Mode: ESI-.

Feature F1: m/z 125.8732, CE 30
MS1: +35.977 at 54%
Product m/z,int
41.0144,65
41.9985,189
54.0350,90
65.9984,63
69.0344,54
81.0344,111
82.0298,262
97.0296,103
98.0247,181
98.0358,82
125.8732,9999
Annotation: No formula scored well. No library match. Retention time: 0.1 min.

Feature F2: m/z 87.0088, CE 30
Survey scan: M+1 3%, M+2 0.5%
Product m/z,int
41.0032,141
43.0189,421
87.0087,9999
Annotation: Composition C3H3O3-; not identified further. (p = 1.00). Retention time: 0.4 min.
Annotated peaks: 87.0087 precursor; 43.0189 C2H3O- (loss of CO2); 41.0032 C2HO- (loss of CH2O2)

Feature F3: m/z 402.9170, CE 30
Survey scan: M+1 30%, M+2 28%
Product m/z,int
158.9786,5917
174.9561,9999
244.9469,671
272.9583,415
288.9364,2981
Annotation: Likely inorganic or metal-containing ion. (p = 0.80). Retention time: 0.5 min.

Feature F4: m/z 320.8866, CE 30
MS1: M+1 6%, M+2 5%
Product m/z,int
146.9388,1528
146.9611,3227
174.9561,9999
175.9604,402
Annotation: Likely inorganic or metal-containing ion. (p = 0.80). Retention time: 0.5 min.

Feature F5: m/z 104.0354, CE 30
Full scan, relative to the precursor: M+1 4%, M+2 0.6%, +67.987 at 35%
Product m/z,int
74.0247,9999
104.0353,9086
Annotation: [M-H]- of C3H7NO3: SERINE, NC(CO)C(=O)O. Likely class: Carboxylic acids and derivatives. (p = 0.91). Retention time: 0.6 min.
Annotated peaks: 104.0353 precursor; 74.0247 C2H4NO2- glycinate
Candidates for C3H7NO3 [M-H]-, with the chance of each: SERINE, NC(CO)C(=O)O (0.91); something else (0.09)

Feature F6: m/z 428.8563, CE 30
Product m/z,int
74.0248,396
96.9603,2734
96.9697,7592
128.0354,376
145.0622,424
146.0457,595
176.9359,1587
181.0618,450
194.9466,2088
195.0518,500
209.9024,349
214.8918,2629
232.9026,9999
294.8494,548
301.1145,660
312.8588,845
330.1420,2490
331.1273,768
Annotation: Likely inorganic or metal-containing ion. (p = 0.80). Retention time: 0.7 min.

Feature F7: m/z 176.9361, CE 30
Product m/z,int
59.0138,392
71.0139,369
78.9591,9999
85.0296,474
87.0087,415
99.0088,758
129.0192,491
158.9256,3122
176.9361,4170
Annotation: Neutral losses: H2O to 158.9256, H3PO4 to 78.9591. No formula scored well. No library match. Retention time: 0.7 min.

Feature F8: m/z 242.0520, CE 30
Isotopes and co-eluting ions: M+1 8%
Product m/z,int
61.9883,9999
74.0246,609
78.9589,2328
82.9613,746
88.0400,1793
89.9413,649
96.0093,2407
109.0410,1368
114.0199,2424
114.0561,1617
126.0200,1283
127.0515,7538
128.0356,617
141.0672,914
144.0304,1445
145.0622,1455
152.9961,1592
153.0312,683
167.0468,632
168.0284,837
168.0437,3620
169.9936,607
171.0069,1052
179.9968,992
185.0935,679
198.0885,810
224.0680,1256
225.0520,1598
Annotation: Neutral losses: C6H12O6 to 61.9883. Low-mass fragments fit 74.0246 C2H4NO2-. No formula scored well. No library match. Retention time: 0.7 min.

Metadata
Organism or sample type: Lacticaseibacillus casei
Acquired on: Thermo Orbitrap Exploris 120
Dose: 1.5 mM
Time: 2 hours
Method: negative ion mode, reversed phase
Genotype: wild type
Material: bacterial cells
Medium: MRS
Treatment: hydrogen peroxide oxidative stress
Data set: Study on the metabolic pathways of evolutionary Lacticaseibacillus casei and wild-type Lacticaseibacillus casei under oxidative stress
